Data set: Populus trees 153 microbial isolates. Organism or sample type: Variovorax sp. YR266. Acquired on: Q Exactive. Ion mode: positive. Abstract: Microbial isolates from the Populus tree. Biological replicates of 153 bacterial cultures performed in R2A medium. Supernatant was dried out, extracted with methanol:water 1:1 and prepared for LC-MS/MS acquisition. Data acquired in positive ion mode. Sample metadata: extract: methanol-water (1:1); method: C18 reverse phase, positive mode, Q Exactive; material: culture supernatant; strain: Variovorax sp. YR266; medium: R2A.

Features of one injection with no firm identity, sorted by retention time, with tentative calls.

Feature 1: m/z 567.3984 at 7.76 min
[361.2468, 1]
[379.2572, 24] "C19H36N2NaO4+"
[380.2605, 3]
[537.3882, 1]
[549.3877, 1] "C29H54N2NaO6+ (H2O lost)"
[567.3987, 100] "C29H56N2NaO7+ (precursor)"
Annotation: Ion formula probably C29H56N2NaO7+. Confidence 0.57.
Chance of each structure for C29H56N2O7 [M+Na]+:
  CC(C)CCCCC(O)CC(=O)OC(CCCCC(C)C)CC(=O)NC(CO)C(=O)NC(CO)CC(C)C (in silico) 14%
  something else 86%

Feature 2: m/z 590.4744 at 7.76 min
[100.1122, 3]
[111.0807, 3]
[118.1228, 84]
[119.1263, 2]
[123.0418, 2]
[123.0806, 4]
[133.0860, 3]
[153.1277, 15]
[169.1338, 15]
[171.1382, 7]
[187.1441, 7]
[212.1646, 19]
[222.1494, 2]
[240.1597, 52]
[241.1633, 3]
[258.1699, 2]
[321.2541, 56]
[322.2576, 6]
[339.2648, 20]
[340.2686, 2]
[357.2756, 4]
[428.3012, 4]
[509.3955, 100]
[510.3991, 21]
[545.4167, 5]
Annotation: Fragments with one fitting formula: 171.1382 C10H19O2+, 169.1338 C9H17N2O+, 153.1277 C10H17O+, 118.1228 C6H16NO+. No formula scored well. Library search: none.

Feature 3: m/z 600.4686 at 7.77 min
[123.0417, 3]
[123.0806, 5] "C8H11O+"
[131.0705, 4]
[133.0861, 100] "C6H13O3+"
[134.0893, 3]
[175.0968, 2]
[177.1125, 29] "C8H17O4+"
[221.1389, 5] "C10H21O5+"
[283.1758, 3]
[327.2017, 3]
[371.2269, 2]
[413.1953, 2]
[415.2540, 13] "C18H39O10+"
Annotation: Likely Polidocanol, CCCCCCCCCCCCOCCOCCOCCOCCOCCOCCOCCOCCOCCO or a close isomer (C30H62O10, [M+NH4]+). Likely class: Organooxygen compounds. Confidence 0.76.
Chance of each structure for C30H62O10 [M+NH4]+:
  Polidocanol, CCCCCCCCCCCCOCCOCCOCCOCCOCCOCCOCCOCCOCCO 76%
  something else 24%

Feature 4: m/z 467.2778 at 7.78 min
[101.0598, 3]
[109.0649, 3]
[109.1013, 5] "C8H13+"
[111.0807, 3]
[113.0598, 6] "C6H9O2+"
[115.0753, 4] "C6H11O2+"
[121.1014, 4]
[123.0417, 4]
[123.0806, 8] "C8H11O+"
[123.1170, 3]
[133.0860, 13] "C6H13O3+"
[137.0576, 3]
[137.1330, 3]
[151.1487, 2]
[155.0107, 30] "C3H8O5P+"
[177.1124, 4]
[239.2375, 5] "C16H31O+"
[257.2475, 2]
[283.1755, 9]
[313.2742, 100] "C19H37O3+"
[314.2777, 12]
[325.2749, 3]
[385.1798, 9]
[386.1833, 2]
[449.2678, 11] "C22H42O7P+ (H2O lost)"
Annotation: Likely the lipid LPG 16:0 (C22H45O9P, [M+H-H2O]+). Confidence 0.72.

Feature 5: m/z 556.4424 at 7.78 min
[113.0599, 2]
[123.0418, 3]
[123.0806, 3]
[131.0705, 3]
[133.0861, 100] "C6H13O3+"
[134.0894, 3]
[177.1124, 30] "C8H17O4+"
[221.1388, 5] "C10H21O5+"
[239.1491, 3]
[283.1757, 4]
[327.2020, 4]
[371.2281, 16] "C16H35O9+"
[372.2314, 2]
Annotation: Tentatively Octaethylene glycol monododecyl ether, CCCCCCCCCCCCOCCOCCOCCOCCOCCOCCOCCOCCO or a related isomer (C28H58O9, [M+NH4]+). Likely class: Organooxygen compounds. Confidence 0.68.
Chance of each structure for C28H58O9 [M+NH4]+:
  Octaethylene glycol monododecyl ether, CCCCCCCCCCCCOCCOCCOCCOCCOCCOCCOCCOCCO 68%
  something else 32%

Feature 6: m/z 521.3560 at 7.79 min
[123.0808, 1]
[321.2152, 1]
[333.2155, 1]
[351.2259, 18] "C17H32N2NaO4+"
[352.2292, 2]
[379.2574, 3] "C19H36N2NaO4+"
[404.2407, 1]
[473.3360, 1]
[491.3466, 1] "C26H48N2NaO5+ (CH2O lost)"
[503.3463, 1] "C27H48N2NaO5+ (H2O lost)"
[521.3568, 100] "C27H50N2NaO6+ (precursor)"
Annotation: Ion C27H50N2NaO6+, likely [M+Na]+ of C27H50N2O6; structure open. This ion alone may not settle the call. Confidence 0.83.

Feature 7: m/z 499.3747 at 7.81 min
[100.1122, 9] "C6H14N+"
[107.0858, 2]
[113.0597, 2]
[118.1228, 100] "C6H16NO+"
[119.1262, 3]
[123.0417, 5]
[123.0806, 4]
[125.0963, 48] "C8H13O+"
[128.1071, 2]
[137.0575, 2]
[153.1276, 38] "C10H17O+"
[169.1338, 36] "C9H17N2O+"
[181.0839, 3]
[184.1334, 35] "C10H18NO2+"
[187.1443, 8] "C9H19N2O2+"
[194.1180, 3]
[211.1449, 4]
[212.1284, 41] "C11H18NO3+"
[270.2430, 6] "C16H32NO2+"
[275.2118, 3]
[293.2227, 92] "C17H29N2O2+"
[294.2264, 10]
[311.2333, 21] "C17H31N2O3+"
[312.2371, 3]
[321.2544, 5] "C19H33N2O2+"
[339.2650, 3]
[463.3535, 47] "C27H47N2O4+ (2 H2O lost)"
[464.3570, 8]
Annotation: Ion C27H51N2O6+, likely [M+H]+ of C27H50N2O6; structure open. Likely class: Carboxylic acids and derivatives. Confidence 0.90.

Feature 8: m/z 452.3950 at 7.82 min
[109.1013, 3]
[111.0806, 2]
[113.0599, 3]
[123.0418, 3]
[123.0805, 5] "C8H11O+"
[133.0861, 73]
[134.0895, 3]
[151.0970, 6] "C6H15O4+"
[155.0105, 2]
[177.1125, 13]
[195.1229, 5] "C8H19O5+"
[209.0788, 4]
[239.1494, 100] "C10H23O6+"
[240.1526, 7]
[371.1637, 4]
[452.3961, 3] "C24H54NO6+ (precursor)"
Annotation: Ion C24H54NO6+, likely [M+NH4]+ of C24H50O6; structure open. Likely class: Organooxygen compounds. Confidence 0.75.
Chance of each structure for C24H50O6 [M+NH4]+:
  CCCCCCCCCCCCCCOCCOCCOCCOCCOCCO 30%
  CCCCCCCCCCCCC(C)OCCOCCOCCOCCOCCO (in silico) 5%
  something else 65%

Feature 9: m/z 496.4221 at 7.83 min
[101.0599, 11] "C5H9O2+"
[102.0679, 7]
[109.1014, 8] "C8H13+"
[111.0806, 8] "C7H11O+"
[113.0599, 7] "C6H9O2+"
[123.0419, 28]
[123.0806, 13] "C8H11O+"
[123.1168, 7] "C9H15+"
[131.0703, 7] "C6H11O3+"
[133.0862, 100]
[137.0575, 9]
[137.0963, 9] "C9H13O+"
[155.1070, 7] "C9H15O2+"
[177.1124, 27]
[179.0684, 6]
[191.0677, 7]
[193.0842, 7]
[195.0993, 6]
[237.1106, 9]
[239.1494, 8] "C10H23O6+"
[251.2376, 7] "C17H31O+"
[253.1055, 7]
[283.1758, 80] "C12H27O7+"
[284.1793, 10]
[325.2745, 37]
[350.3818, 6]
[355.3211, 9]
[463.4928, 6]
Annotation: Ion formula probably C26H58NO7+. This scan alone may not settle the call. Confidence 0.71.
Chance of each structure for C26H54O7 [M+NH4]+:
  3,6,9,12,15,18-Hexaoxadotriacontan-1-ol, CCCCCCCCCCCCCCOCCOCCOCCOCCOCCOCCO 24%
  something else 76%

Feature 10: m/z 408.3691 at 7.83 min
[101.0599, 3]
[107.0704, 3]
[109.0649, 2]
[111.0805, 3]
[113.0599, 3]
[115.0755, 2]
[123.0807, 6] "C8H11O+"
[133.0861, 35]
[151.0968, 5] "C6H15O4+"
[177.1124, 8]
[195.1230, 100] "C8H19O5+"
[196.1262, 7]
[239.1491, 3]
[408.3636, 11]
Annotation: Tentatively 2-[2-[2-(2-tetradecoxyethoxy)ethoxy]ethoxy]ethanol, CCCCCCCCCCCCCCOCCOCCOCCOCCO or a related isomer (C22H46O5, [M+NH4]+). Likely class: Organooxygen compounds. Confidence 0.69.
Chance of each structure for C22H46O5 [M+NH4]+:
  2-[2-[2-(2-tetradecoxyethoxy)ethoxy]ethoxy]ethanol, CCCCCCCCCCCCCCOCCOCCOCCOCCO 69%
  something else 31%

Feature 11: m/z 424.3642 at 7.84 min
[109.0651, 3]
[109.1014, 5] "C8H13+"
[111.0806, 4]
[113.0600, 4]
[115.0754, 2]
[121.0624, 3]
[121.1013, 3]
[123.0420, 9]
[123.0804, 5] "C8H11O+"
[133.0862, 92]
[134.0895, 4]
[137.0576, 8]
[139.0755, 3]
[151.0969, 10] "C6H15O4+"
[155.0104, 2]
[177.1125, 16]
[181.0836, 5]
[193.0838, 2]
[195.0993, 2]
[195.1229, 7] "C8H19O5+"
[209.0790, 4]
[223.0949, 3]
[237.1104, 8]
[239.1493, 100] "C10H23O6+"
[240.1524, 7]
[251.1263, 2]
[295.1520, 4]
[314.2518, 2]
Annotation: Likely Laureth-5, CCCCCCCCCCCCOCCOCCOCCOCCOCCO or a close isomer (C22H46O6, [M+NH4]+). Likely class: Organooxygen compounds. Confidence 0.78.
Chance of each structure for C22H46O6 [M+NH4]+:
  Laureth-5, CCCCCCCCCCCCOCCOCCOCCOCCOCCO 43%
  CCCCCCCCCCC(C)OCCOCCOCCOCCOCCO 17%
  CCCCCCCCCC(CC)OCCOCCOCCOCCOCCO 4%
  CCCCCCCC(CCCC)OCCOCCOCCOCCOCCO 3%
  something else 33%

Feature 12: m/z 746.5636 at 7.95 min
[109.1011, 5] "C8H13+"
[113.0597, 8] "C6H9O2+"
[121.1013, 6] "C9H13+"
[123.0416, 8]
[123.0805, 13] "C8H11O+"
[123.9016, 3]
[131.0704, 9] "C6H11O3+"
[133.0861, 100] "C6H13O3+"
[153.1271, 4] "C10H17O+"
[157.0859, 4]
[160.8340, 3]
[177.1125, 25] "C8H17O4+"
[181.0840, 6]
[223.0941, 4]
[227.7613, 3]
[468.2756, 3]
Annotation: Tentatively CCCCCCCCCCCCCOCCOCCOCCOCCOCCOCCOCCOCCOCCOCCOCCOCCO or a related isomer (C37H76O13, [M+NH4]+). Confidence 0.51.
Chance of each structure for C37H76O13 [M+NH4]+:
  CCCCCCCCCCCCCOCCOCCOCCOCCOCCOCCOCCOCCOCCOCCOCCOCCO 17%
  CC(C)CCCCCCCCCCOCCOCCOCCOCCOCCOCCOCCOCCOCCOCCOCCOCCO 8%
  CCCCCCCCCCOCCOCCOCCOCCOCCOCCOCCOCCOCCOCCOCCOCCOC(C)C 4%
  CCCCCCCCOCCOCCOCCOCCOCCOCCOCCOCCOCCOCCOCCOCCOCC(C)CC 4%
  CCCCCCC(CCCCC)COCCOCCOCCOCCOCCOCCOCCOCCOCCOCCOCCOCCO 4%
  something else 63%

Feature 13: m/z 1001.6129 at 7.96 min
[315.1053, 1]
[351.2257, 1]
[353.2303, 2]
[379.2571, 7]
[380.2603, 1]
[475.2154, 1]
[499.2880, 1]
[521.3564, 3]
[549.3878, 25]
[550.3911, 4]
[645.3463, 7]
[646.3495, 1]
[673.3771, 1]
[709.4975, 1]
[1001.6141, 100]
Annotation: Ion formula probably C49H90N2NaO17+.

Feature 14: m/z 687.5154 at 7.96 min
[100.1122, 6] "C6H14N+"
[118.1228, 50] "C6H16NO+"
[125.0963, 13] "C8H13O+"
[135.1170, 7] "C10H15+"
[143.1069, 8] "C8H15O2+"
[153.1276, 56] "C10H17O+"
[154.1309, 3]
[169.1338, 28] "C9H17N2O+"
[171.1382, 14] "C10H19O2+"
[184.1335, 4] "C10H18NO2+"
[187.1444, 6] "C9H19N2O2+"
[194.1543, 3]
[212.1284, 10] "C11H18NO3+"
[212.1648, 50] "C12H22NO2+"
[213.1682, 3]
[222.1492, 5] "C13H20NO2+"
[230.1754, 3]
[240.1598, 100] "C13H22NO3+"
[241.1632, 6]
[258.1703, 8] "C13H24NO4+"
[293.2227, 5] "C17H29N2O2+"
[321.2541, 53] "C19H33N2O2+"
[322.2575, 6]
[339.2647, 14] "C19H35N2O3+"
[491.3850, 13]
[509.3955, 9] "C29H53N2O5+"
[651.4952, 27] "C37H67N2O7+ (2 H2O lost)"
[652.4985, 6]
Annotation: Ion C37H71N2O9+, likely [M+H]+ of C37H70N2O9; structure open. Confidence 0.82.

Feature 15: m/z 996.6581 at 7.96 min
[118.1228, 27] "C6H16NO+"
[125.0963, 4] "C8H13O+"
[143.1070, 4]
[153.1276, 16] "C10H17O+"
[169.1339, 5] "C9H17N2O+"
[171.1382, 6] "C10H19O2+"
[212.1285, 7] "C11H18NO3+"
[212.1648, 18] "C12H22NO2+"
[222.1494, 3]
[240.1598, 100] "C13H22NO3+"
[241.1632, 6]
[258.1705, 6] "C13H24NO4+"
[264.1808, 3]
[321.2541, 12] "C19H33N2O2+"
[339.2648, 8] "C19H35N2O3+"
[357.2749, 3]
[400.2703, 4] "C21H38NO6+"
[491.3851, 7] "C29H51N2O4+"
[509.3954, 5] "C29H53N2O5+"
[524.3951, 6]
[542.4064, 3]
[552.3900, 3]
[570.4008, 41] "C31H56NO8+"
[571.4044, 8]
[651.4953, 88] "C37H67N2O7+"
[652.4987, 20]
[687.5164, 24] "C37H71N2O9+"
[688.5200, 5]
Annotation: Ion formula probably C49H94N3O17+. This ion alone may not settle the call. Confidence 0.85.

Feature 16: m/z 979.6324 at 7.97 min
[118.1228, 30] "C6H16NO+"
[125.0963, 5] "C8H13O+"
[135.1170, 2]
[143.1069, 4] "C8H15O2+"
[153.1276, 19] "C10H17O+"
[169.1338, 7] "C9H17N2O+"
[171.1382, 7] "C10H19O2+"
[212.1285, 6] "C11H18NO3+"
[212.1648, 25] "C12H22NO2+"
[222.1492, 4]
[240.1598, 100] "C13H22NO3+"
[241.1632, 7]
[258.1703, 6] "C13H24NO4+"
[264.1809, 2]
[321.2542, 18] "C19H33N2O2+"
[339.2647, 8] "C19H35N2O3+"
[357.2754, 2]
[400.2704, 4]
[491.3852, 7] "C29H51N2O4+"
[509.3955, 7] "C29H53N2O5+"
[524.3953, 5]
[552.3898, 2]
[570.4010, 20] "C31H56NO8+"
[571.4041, 4]
[651.4953, 67] "C37H67N2O7+"
[652.4986, 15]
[687.5165, 13] "C37H71N2O9+"
[688.5196, 2]
Annotation: Ion C49H91N2O17+, likely [M+H]+ of C49H90N2O17; structure open. Confidence 0.85.

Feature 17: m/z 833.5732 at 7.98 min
[100.1123, 3]
[118.1228, 34] "C6H16NO+"
[125.0963, 8] "C8H13O+"
[135.1170, 3]
[143.1068, 5] "C8H15O2+"
[153.1276, 26] "C10H17O+"
[169.1337, 9] "C9H17N2O+"
[171.1382, 9] "C10H19O2+"
[187.1444, 2]
[212.1286, 4] "C11H18NO3+"
[212.1648, 33] "C12H22NO2+"
[222.1490, 4]
[240.1597, 100] "C13H22NO3+"
[241.1634, 8]
[258.1703, 7] "C13H24NO4+"
[321.2543, 28] "C19H33N2O2+"
[322.2579, 2]
[339.2647, 7] "C19H35N2O3+"
[400.2703, 3]
[491.3848, 9] "C29H51N2O4+"
[509.3955, 7] "C29H53N2O5+"
[524.3959, 3]
[570.4003, 7] "C31H56NO8+"
[571.4041, 2]
[651.4952, 49] "C37H67N2O7+"
[652.4989, 13]
[687.5159, 5] "C37H71N2O9+"
Annotation: Ion C43H81N2O13+, likely [M+H]+ of C43H80N2O13; structure open. Confidence 0.87.

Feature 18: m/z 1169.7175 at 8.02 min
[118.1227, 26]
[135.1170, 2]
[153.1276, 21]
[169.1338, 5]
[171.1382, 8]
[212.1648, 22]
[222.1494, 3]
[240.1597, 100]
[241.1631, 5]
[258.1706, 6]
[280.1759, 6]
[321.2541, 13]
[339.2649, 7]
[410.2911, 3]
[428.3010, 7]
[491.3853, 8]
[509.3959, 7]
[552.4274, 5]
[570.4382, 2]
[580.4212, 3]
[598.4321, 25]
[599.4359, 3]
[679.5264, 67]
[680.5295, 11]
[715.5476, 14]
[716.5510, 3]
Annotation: Fragments with one fitting formula: 171.1382 C10H19O2+, 169.1338 C9H17N2O+, 153.1276 C10H17O+, 118.1227 C6H16NO+. No formula scored well. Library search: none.

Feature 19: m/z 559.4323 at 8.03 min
[100.1122, 10] "C6H14N+"
[109.1013, 3]
[118.1228, 100] "C6H16NO+"
[119.1262, 4]
[123.0418, 5]
[123.0805, 6] "C8H11O+"
[128.1072, 3]
[135.1169, 7] "C10H15+"
[153.1276, 31] "C10H17O+"
[169.1338, 39] "C9H17N2O+"
[170.1372, 3]
[185.1540, 10] "C11H21O2+"
[187.1442, 12] "C9H19N2O2+"
[195.1129, 3]
[212.1648, 31] "C12H22NO2+"
[222.1491, 3]
[229.1548, 5] "C11H21N2O3+"
[231.1343, 4]
[240.1597, 49] "C13H22NO3+"
[241.1632, 4]
[281.0653, 3]
[321.2541, 100]
[322.2570, 14]
[339.2647, 40] "C19H35N2O3+"
[340.2680, 3]
[357.2754, 4]
[523.4111, 36] "C30H55N2O5+ (2 H2O lost)"
[524.4144, 10]
Annotation: Ion formula probably C30H59N2O7+. This ion alone may not settle the call. Confidence 0.66.
